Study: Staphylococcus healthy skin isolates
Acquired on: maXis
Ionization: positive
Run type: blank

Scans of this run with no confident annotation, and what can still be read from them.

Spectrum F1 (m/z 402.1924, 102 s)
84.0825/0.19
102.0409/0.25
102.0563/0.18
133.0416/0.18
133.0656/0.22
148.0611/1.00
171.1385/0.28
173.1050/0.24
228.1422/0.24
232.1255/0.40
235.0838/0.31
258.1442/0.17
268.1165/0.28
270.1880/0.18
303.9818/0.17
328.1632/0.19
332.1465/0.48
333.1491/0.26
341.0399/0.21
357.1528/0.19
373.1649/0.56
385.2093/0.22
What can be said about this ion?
Low-mass fragments fit 102.0563 C4H8NO2+, 84.0825 C5H10N+.

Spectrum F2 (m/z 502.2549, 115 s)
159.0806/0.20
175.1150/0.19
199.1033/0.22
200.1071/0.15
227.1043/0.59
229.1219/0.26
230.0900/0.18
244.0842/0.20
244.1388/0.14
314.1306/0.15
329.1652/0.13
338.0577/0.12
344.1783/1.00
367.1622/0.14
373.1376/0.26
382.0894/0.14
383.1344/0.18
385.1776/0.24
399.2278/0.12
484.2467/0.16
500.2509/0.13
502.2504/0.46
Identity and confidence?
Losses from the precursor: H2O to 484.2467. Candidate ion formulas, none certain: C23H40N3O7S+, score 0.11.

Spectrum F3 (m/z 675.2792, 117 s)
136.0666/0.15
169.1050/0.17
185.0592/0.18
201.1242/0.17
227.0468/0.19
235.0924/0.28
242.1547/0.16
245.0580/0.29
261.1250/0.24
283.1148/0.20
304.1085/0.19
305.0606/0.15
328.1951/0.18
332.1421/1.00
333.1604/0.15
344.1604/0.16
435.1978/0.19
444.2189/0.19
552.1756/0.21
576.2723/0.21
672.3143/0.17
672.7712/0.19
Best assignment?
Ion C27H43N6O14+, likely [M+H]+ of C27H42N6O14; structure open. This scan alone may not settle the call. Estimated probability 0.84.
Peaks: m/z 185.0592 C12H9O2+; m/z 201.1242 C9H17N2O3+; m/z 242.1547 C16H20NO+; m/z 576.2723 C25H42N3O12+

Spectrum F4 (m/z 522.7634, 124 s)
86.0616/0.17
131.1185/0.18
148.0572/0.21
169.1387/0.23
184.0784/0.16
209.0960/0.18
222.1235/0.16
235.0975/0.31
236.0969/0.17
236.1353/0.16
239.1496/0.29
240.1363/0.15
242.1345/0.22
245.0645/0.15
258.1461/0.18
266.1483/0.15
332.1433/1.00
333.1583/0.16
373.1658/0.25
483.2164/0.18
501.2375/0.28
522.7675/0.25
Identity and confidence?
Low-mass fragments fit 86.0616 C4H8NO+.

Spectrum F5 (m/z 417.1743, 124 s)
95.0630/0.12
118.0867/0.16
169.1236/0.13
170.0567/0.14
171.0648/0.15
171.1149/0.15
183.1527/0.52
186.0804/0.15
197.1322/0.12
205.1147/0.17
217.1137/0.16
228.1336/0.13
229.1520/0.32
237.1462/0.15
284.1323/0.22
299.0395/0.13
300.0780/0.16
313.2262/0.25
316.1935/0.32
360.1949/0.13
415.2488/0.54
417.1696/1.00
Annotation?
Low-mass fragments fit 118.0867 C5H12NO2+.

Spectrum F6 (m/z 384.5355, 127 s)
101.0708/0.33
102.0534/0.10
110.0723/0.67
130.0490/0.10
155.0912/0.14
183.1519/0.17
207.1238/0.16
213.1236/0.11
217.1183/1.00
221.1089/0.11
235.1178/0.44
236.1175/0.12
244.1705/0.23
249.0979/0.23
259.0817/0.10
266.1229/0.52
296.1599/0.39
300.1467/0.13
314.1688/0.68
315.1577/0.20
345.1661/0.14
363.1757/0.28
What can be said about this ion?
Low-mass fragments fit 102.0534 C4H8NO2+, 101.0708 C4H9N2O+.

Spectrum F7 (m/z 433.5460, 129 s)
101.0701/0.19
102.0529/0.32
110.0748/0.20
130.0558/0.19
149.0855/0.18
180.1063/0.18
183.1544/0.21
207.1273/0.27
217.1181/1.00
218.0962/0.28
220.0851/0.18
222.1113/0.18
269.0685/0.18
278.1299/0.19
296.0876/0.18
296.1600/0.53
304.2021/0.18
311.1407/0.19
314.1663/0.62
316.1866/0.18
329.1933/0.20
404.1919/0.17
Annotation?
Low-mass fragments fit 102.0529 C4H8NO2+, 101.0701 C4H9N2O+.

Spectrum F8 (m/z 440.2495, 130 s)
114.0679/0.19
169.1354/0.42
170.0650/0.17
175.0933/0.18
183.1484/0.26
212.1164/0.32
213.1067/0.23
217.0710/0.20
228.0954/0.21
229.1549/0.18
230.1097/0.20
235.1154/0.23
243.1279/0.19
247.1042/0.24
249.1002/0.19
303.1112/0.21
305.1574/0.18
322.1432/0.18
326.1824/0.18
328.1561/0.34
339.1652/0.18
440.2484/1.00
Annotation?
Ion formula probably C20H34N5O6+. This scan alone may not settle the call. Estimated probability 0.72.
Peaks: m/z 183.1484 C10H19N2O+; m/z 213.1067 C6H17N2O6+; m/z 229.1549 C11H21N2O3+; m/z 235.1154 C10H19O6+; m/z 243.1279 C6H19N4O6+; m/z 247.1042 C8H15N4O5+; m/z 249.1002 C11H13N4O3+; m/z 339.1652 C15H23N4O5+; m/z 440.2484 precursor

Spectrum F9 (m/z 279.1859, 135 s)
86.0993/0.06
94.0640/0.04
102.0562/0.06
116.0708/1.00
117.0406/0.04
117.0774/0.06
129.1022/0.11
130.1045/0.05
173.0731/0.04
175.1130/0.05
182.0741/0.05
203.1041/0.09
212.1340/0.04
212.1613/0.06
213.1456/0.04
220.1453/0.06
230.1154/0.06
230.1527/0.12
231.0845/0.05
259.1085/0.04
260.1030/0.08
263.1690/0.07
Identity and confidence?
Low-mass fragments fit 116.0708 C5H10NO2+, 102.0562 C4H8NO2+.

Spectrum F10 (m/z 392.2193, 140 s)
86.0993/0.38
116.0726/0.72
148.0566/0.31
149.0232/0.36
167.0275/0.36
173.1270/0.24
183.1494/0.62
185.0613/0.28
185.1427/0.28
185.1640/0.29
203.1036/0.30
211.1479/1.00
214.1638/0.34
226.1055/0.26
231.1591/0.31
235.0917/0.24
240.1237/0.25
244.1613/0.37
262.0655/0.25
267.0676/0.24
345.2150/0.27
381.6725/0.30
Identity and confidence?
Ion formula probably C20H30N3O5+. This scan alone may not settle the call.

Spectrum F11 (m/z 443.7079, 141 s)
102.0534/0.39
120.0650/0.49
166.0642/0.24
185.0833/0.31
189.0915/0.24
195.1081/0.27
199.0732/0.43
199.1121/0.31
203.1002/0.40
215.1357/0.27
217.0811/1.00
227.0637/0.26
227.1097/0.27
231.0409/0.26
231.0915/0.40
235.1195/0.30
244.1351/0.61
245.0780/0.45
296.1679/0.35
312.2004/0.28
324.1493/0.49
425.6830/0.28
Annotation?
Low-mass fragments fit 120.0650 C4H10NO3+, 102.0534 C4H8NO2+.

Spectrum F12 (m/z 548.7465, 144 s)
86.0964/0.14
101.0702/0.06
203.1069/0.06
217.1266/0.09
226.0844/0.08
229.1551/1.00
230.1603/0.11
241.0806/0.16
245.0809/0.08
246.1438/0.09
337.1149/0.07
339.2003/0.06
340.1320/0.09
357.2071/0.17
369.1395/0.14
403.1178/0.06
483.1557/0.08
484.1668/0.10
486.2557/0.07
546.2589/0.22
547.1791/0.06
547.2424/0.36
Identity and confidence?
Low-mass fragments fit 101.0702 C4H9N2O+, 86.0964 C5H12N+.

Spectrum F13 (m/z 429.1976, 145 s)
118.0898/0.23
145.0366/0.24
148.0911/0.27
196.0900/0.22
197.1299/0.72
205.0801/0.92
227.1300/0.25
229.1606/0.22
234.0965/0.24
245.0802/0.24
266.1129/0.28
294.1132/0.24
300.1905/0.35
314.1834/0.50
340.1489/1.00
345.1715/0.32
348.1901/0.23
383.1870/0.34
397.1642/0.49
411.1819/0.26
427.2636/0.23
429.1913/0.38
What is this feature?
Not annotated.

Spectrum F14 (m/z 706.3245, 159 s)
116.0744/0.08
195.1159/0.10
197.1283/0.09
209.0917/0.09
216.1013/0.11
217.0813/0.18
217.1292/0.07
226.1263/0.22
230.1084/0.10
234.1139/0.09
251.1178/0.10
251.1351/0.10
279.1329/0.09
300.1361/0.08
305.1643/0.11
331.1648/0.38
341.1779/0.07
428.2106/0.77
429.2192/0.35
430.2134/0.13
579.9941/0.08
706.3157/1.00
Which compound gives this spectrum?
Ion C32H48N7O9S+, likely [M+H]+ of C32H47N7O9S; structure open. This scan alone may not settle the call. Estimated probability 0.74.
Peaks: m/z 197.1283 C10H17N2O2+; m/z 209.0917 C10H13N2O3+; m/z 217.1292 C8H17N4O3+; m/z 706.3157 precursor
Structure candidates for C32H47N7O9S [M+H]+, most likely first: 0.15 CSCCC(N)C(=O)NC(Cc1ccccc1)C(=O)N1CCCC1C(=O)N1CCCC1C(=O)NC(CCC(N)=O)C(=O)NC(CO)C(=O)O (in silico); 0.85 something else

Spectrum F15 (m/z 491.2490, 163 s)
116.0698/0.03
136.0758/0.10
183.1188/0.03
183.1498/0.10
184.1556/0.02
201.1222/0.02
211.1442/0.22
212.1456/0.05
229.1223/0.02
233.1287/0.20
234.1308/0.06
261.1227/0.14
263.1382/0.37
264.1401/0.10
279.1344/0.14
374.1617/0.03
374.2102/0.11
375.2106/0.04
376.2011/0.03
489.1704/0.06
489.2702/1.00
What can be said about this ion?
Ion C24H35N4O7+, likely [M+H]+ of C24H34N4O7; structure open. Estimated probability 0.94.
Peaks: m/z 136.0758 C8H10NO+; m/z 183.1498 C10H19N2O+; m/z 211.1442 C11H19N2O2+; m/z 233.1287 C13H17N2O2+; m/z 261.1227 C14H17N2O3+; m/z 263.1382 C14H19N2O3+

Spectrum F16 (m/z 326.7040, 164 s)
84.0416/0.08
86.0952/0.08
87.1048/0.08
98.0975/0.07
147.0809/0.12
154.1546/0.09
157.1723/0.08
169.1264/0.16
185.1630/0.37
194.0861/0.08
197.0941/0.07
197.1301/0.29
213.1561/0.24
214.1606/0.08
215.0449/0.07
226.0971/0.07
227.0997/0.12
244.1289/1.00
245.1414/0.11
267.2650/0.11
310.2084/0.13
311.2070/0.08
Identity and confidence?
Low-mass fragments fit 98.0975 C6H12N+, 86.0952 C5H12N+.

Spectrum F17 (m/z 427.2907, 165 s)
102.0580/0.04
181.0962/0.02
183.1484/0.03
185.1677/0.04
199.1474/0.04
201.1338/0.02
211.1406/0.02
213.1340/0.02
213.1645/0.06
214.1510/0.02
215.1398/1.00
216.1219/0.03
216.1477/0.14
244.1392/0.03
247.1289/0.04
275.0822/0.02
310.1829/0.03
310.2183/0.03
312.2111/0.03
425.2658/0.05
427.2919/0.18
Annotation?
Ion formula probably C21H39N4O5+. Estimated probability 0.52.
Peaks: m/z 199.1474 C15H19+; m/z 213.1645 C16H21+; m/z 215.1398 C10H19N2O3+; m/z 216.1477 C13H18N3+; m/z 427.2919 precursor
Structure candidates for C21H38N4O5 [M+H]+, most likely first: 0.20 CC(C)CC(NC(=O)C(N)C(C)C)C(=O)N1CCCC1C(=O)NC(C(=O)O)C(C)C; 0.03 CCC(C)C(NC(=O)C(N)C(C)C)C(=O)N1CCCC1C(=O)NC(C(=O)O)C(C)C (in silico); 0.77 something else

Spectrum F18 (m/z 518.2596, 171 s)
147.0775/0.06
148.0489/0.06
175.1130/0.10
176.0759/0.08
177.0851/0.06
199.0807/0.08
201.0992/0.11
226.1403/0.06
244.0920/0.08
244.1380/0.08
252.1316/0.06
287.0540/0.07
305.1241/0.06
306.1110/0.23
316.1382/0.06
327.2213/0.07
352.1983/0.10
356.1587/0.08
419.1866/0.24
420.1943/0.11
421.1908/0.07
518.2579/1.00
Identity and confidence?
Ion formula probably C23H37N5NaO7+. Another ion of the same compound would help confirm this. Estimated probability 0.51.
Peaks: m/z 175.1130 C12H15O+; m/z 287.0540 C13H12NaO6+; m/z 306.1110 C14H16N3O5+; m/z 419.1866 C18H28N4NaO6+; m/z 420.1943 C20H31NNaO7+; m/z 518.2579 precursor

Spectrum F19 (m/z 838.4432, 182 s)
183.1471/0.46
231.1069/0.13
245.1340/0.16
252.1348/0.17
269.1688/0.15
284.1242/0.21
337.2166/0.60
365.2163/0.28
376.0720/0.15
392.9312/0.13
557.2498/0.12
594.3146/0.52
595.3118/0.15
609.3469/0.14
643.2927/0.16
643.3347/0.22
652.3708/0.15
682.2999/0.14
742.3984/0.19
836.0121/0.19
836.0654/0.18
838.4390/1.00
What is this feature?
Ion C41H60N9O10+, likely [M+H]+ of C41H59N9O10; structure open. Likely class: Peptidomimetics. This scan alone may not settle the call. Estimated probability 0.90.
Peaks: m/z 252.1348 C12H18N3O3+; m/z 838.4390 precursor
Structure candidates for C41H59N9O10 [M+H]+, most likely first: 0.46 CCC(C)C(NC(=O)C1CCCN1C(=O)CNC(=O)C1CCCN1C(=O)C(Cc1ccccc1)NC(=O)C1CCCN1)C(=O)N1CCCC1C(=O)NC(CC(N)=O)C(=O)O; 0.04 CC(C)CC(NC(=O)C1CCCN1C(=O)CNC(=O)C1CCCN1C(=O)C(Cc1ccccc1)NC(=O)C1CCCN1)C(=O)N1CCCC1C(=O)NC(CC(N)=O)C(=O)O (in silico); 0.50 something else

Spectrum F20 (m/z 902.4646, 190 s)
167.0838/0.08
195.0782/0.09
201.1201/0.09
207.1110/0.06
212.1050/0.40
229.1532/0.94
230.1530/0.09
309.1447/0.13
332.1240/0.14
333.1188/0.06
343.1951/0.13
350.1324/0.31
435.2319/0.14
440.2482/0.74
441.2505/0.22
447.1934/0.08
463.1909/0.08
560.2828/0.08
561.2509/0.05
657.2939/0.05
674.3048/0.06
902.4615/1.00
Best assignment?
Ion C42H64N9O13+, likely [M+H]+ of C42H63N9O13; structure open. Estimated probability 0.89.
Peaks: m/z 167.0838 C13H11+; m/z 230.1530 C15H20NO+; m/z 902.4615 precursor
Structure candidates for C42H63N9O13 [M+H]+, most likely first: 0.14 CCC(C)C(NC(=O)C1CCCN1C(=O)C(CC(N)=O)NC(=O)C1CCCN1C(=O)C(NC(=O)C(CC(=O)O)NC(=O)C(CO)NC(=O)C(N)Cc1ccccc1)C(C)CC)C(=O)O; 0.86 something else

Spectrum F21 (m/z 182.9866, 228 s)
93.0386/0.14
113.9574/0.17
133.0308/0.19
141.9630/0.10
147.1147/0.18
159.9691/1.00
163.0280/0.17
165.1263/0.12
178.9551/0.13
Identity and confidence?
Likely inorganic or metal-containing ion. This scan alone may not settle the call. Estimated probability 0.72.

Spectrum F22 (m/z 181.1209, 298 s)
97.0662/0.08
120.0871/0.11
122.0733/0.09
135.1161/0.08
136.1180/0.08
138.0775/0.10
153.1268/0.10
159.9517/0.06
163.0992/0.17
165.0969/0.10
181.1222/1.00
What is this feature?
Ion formula probably C11H17O2+. This scan alone may not settle the call.
